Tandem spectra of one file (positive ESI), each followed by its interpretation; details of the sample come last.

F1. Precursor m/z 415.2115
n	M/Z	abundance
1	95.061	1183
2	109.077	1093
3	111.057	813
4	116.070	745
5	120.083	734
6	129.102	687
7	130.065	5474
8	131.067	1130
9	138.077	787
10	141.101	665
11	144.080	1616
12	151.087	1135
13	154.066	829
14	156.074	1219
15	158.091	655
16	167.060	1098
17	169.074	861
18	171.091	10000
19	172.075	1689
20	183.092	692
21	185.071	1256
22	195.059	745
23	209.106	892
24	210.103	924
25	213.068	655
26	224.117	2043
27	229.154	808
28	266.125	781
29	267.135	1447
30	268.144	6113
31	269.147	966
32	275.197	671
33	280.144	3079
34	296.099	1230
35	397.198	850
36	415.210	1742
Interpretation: Low-mass fragments fit 116.070 C5H10NO2+, 111.057 C5H7N2O+, 109.077 C6H9N2+, 95.061 C5H7N2+. Formula: undetermined. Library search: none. tR 4.6 min.

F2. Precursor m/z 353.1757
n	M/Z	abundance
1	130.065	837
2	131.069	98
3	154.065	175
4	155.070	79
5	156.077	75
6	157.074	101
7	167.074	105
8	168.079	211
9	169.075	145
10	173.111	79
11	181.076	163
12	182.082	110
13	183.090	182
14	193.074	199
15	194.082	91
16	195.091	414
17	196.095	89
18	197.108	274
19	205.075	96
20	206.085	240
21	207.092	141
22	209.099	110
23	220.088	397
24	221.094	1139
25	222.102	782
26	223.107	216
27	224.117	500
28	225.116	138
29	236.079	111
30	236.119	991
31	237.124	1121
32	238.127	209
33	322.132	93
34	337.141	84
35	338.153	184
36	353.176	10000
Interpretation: Ion C23H21N4+, likely [M+H]+ of C23H20N4; structure open. (p = 0.78). tR 4.6 min.
Fragment ions: 130.065: C9H8N+; 154.065: C11H8N+; 168.079: C12H10N+; 169.075: C11H9N2+; 181.076: C12H9N2+; 183.090: C12H11N2+; 193.074: C13H9N2+; 195.091: C13H11N2+; 197.108: C13H13N2+; 205.075: C14H9N2+; 207.092: C14H11N2+; 220.088: C14H10N3+; 222.102: C14H12N3+; 224.117: C14H14N3+; 225.116: C13H13N4+; 236.119: C15H14N3+; 322.132: C22H16N3+; 353.176: C23H21N4+ precursor

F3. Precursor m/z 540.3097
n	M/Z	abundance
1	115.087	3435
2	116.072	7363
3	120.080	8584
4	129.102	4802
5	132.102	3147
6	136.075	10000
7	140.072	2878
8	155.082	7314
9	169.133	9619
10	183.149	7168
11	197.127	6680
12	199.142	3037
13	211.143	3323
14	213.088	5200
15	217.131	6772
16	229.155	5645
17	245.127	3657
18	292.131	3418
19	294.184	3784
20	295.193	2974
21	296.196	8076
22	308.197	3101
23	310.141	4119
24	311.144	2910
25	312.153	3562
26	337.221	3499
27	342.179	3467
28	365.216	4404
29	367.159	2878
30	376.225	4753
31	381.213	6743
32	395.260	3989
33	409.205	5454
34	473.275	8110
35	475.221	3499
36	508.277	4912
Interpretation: Low-mass fragments fit 116.072 C5H10NO2+, 115.087 C5H11N2O+. Formula: undetermined. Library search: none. tR 4.7 min.

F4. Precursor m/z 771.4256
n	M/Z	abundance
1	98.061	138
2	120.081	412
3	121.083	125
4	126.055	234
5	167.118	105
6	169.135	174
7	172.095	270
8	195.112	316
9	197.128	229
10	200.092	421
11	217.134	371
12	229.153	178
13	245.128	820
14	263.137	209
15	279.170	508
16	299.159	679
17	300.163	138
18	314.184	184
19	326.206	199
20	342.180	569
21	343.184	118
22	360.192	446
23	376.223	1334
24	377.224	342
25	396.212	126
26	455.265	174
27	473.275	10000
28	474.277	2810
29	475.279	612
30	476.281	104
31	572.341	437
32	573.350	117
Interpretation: Best ion formula, uncertain: C39H59N6O10+. (p = 0.65). tR 4.7 min.
Fragment ions: 120.081: C8H10N+; 245.128: C14H17N2O2+; 279.170: C15H23N2O3+

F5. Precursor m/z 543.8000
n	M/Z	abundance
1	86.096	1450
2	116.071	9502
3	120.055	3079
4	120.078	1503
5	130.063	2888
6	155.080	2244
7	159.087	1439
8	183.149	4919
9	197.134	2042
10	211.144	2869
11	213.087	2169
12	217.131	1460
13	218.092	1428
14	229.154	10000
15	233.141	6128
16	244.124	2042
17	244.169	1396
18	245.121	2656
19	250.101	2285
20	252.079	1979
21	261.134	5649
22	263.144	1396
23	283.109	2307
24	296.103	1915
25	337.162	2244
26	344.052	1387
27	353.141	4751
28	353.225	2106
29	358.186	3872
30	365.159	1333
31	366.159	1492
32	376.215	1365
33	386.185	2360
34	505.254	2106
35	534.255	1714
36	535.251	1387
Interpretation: Low-mass fragments fit 116.071 C5H10NO2+, 86.096 C5H12N+. Formula: undetermined. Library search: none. tR 4.8 min.

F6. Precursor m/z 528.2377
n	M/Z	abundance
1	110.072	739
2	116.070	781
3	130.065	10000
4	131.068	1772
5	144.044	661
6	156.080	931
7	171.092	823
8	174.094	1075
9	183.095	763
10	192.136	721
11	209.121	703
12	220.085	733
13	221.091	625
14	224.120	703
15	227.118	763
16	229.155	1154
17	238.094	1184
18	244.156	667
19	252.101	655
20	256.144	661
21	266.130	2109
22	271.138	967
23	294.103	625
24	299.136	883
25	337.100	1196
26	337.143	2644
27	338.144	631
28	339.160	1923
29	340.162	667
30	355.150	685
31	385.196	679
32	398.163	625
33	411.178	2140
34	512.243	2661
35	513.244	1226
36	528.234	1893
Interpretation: Low-mass fragments fit 116.070 C5H10NO2+. Formula: undetermined. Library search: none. tR 4.8 min.

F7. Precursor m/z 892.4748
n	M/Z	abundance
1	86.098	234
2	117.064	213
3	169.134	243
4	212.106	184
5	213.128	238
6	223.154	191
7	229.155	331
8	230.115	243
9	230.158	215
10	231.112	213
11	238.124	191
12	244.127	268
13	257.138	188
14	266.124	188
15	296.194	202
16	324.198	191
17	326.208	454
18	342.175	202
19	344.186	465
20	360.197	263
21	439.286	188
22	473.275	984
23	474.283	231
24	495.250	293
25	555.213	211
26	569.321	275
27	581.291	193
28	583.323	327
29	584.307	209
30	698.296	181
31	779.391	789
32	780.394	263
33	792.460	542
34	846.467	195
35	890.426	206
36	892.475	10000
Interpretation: Precursor loses CH2O2 to 846.467. Low-mass fragments fit 117.064 C4H9N2O2+, 86.098 C5H12N+. Possible markers: 86.098 (leucine or isoleucine immonium). Formula: undetermined. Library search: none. tR 4.8 min.

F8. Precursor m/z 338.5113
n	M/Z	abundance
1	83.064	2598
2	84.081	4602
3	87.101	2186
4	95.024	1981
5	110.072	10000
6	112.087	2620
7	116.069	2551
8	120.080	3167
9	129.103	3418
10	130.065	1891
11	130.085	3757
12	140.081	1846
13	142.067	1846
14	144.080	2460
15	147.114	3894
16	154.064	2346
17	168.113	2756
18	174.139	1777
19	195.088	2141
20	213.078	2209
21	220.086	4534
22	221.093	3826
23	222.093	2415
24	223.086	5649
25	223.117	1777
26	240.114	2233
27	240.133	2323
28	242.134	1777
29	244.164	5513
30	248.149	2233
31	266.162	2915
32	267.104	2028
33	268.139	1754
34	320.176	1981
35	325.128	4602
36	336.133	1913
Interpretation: Low-mass fragments fit 116.069 C5H10NO2+, 84.081 C5H10N+. Possible markers: 84.081 (lysine or pipecolate immonium). Formula: undetermined. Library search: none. tR 4.9 min.

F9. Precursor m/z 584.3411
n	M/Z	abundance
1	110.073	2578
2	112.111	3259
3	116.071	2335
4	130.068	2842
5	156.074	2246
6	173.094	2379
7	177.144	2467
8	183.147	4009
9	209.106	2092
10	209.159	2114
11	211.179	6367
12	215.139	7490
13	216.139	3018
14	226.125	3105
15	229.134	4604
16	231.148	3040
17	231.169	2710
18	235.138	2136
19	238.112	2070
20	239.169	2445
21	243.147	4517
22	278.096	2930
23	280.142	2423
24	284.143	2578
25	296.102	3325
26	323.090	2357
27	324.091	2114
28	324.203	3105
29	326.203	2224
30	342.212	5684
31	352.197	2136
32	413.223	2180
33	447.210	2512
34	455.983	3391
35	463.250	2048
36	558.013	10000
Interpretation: Low-mass fragments fit 116.071 C5H10NO2+, 112.111 C7H14N+. Formula: undetermined. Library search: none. tR 4.9 min.

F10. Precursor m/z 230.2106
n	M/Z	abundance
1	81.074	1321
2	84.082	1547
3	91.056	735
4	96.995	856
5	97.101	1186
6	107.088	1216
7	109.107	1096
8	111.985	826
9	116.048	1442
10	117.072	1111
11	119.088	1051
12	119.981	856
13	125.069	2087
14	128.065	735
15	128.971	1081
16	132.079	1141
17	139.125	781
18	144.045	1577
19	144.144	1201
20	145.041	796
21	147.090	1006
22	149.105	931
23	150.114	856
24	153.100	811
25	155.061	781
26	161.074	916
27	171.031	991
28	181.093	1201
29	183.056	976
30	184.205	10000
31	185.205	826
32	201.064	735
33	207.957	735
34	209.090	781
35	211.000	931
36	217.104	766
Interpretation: Best ion formula, uncertain: C13H28NO2+. Much of the strong signal is not assigned to this ion. tR 5.0 min.

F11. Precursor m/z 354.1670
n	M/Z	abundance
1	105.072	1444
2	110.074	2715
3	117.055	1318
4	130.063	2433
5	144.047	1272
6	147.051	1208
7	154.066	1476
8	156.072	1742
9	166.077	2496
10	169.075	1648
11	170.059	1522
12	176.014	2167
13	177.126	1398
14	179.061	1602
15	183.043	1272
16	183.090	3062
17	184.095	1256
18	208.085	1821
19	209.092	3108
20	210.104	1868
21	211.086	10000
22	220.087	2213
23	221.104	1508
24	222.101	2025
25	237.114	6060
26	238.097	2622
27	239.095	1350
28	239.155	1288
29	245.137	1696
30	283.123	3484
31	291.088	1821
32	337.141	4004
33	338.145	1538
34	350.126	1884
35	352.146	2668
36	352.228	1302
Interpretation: Precursor loses NH3 to 337.141. Tentative formulas, best first: C16H24N3O6+, score 0.46. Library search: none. tR 5.1 min.

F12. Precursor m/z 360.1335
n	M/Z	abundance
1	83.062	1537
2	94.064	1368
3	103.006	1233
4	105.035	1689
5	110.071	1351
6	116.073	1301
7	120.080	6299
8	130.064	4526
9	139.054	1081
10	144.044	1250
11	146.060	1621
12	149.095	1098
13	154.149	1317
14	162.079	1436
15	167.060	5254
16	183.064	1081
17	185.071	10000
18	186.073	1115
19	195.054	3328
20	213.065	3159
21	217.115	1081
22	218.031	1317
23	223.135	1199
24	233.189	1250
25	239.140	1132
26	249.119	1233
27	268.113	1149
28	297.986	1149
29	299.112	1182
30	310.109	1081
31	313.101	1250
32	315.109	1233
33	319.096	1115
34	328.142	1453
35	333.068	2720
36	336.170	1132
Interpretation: Tentative formulas, best first: C21H18N3O3+, score 0.25. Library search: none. tR 5.1 min.

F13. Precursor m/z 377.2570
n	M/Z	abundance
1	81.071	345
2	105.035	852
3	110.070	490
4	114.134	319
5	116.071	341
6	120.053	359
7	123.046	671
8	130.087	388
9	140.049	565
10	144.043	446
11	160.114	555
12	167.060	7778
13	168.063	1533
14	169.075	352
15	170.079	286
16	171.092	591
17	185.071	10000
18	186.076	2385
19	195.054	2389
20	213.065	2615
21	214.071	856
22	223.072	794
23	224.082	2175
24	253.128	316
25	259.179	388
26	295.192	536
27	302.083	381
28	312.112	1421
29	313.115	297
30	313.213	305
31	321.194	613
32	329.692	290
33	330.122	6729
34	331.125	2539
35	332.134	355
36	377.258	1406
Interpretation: Best ion formula, uncertain: C25H33N2O+. (p = 0.63). tR 5.2 min.
Fragment ions: 105.035: C7H5O+; 140.049: C10H6N+; 144.043: C9H6NO+; 160.114: C11H14N+; 167.060: C11H7N2+; 171.092: C11H11N2+; 185.071: C11H9N2O+; 195.054: C12H7N2O+; 321.194: C21H25N2O+; 377.258: C25H33N2O+ precursor

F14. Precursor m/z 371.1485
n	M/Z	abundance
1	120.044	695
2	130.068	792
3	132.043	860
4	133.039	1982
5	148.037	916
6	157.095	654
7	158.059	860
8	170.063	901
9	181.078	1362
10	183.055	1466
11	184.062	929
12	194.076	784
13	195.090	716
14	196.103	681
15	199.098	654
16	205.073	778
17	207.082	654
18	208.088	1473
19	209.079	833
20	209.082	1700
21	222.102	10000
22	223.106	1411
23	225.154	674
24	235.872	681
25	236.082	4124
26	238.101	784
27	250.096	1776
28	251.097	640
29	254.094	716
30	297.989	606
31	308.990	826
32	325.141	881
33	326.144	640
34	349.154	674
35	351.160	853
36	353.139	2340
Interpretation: Precursor loses H2O to 353.139. Formula: undetermined. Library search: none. tR 5.2 min.

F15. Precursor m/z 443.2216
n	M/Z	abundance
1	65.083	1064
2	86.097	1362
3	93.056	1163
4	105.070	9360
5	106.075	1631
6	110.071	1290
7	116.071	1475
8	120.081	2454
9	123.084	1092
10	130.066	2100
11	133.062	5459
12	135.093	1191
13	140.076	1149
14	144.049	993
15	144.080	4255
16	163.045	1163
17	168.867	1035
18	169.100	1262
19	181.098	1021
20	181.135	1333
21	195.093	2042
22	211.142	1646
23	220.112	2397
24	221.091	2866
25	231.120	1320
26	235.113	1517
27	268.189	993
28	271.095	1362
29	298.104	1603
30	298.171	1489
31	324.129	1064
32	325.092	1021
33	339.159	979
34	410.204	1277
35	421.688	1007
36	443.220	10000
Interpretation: Low-mass fragments fit 130.066 C9H8N+, 116.071 C5H10NO2+, 86.097 C5H12N+. Possible markers: 130.066 (indole methylene). Formula: undetermined. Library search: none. tR 5.4 min.

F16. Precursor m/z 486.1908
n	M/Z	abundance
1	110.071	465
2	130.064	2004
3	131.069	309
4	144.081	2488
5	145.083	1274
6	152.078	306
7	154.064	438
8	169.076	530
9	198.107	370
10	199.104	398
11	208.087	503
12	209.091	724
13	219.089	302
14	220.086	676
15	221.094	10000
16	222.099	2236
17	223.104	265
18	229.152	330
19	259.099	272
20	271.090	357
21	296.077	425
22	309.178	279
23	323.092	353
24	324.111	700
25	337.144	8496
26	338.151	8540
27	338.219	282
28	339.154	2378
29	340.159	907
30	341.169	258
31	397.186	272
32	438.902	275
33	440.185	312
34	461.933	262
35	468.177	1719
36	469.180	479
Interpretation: Precursor loses H2O to 468.177. Tentative formulas, best first: C21H32N3O8S+, score 0.18; C24H28N3O8+, score 0.09. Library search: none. tR 5.4 min.

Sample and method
Source given for the study: environmental samples
Instrument: maXis
Preparation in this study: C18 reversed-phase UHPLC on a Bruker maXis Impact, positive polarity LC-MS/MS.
Material: bacterial isolate
Setting: cave
Data set: Cave Bacteria Metabolic Profiling
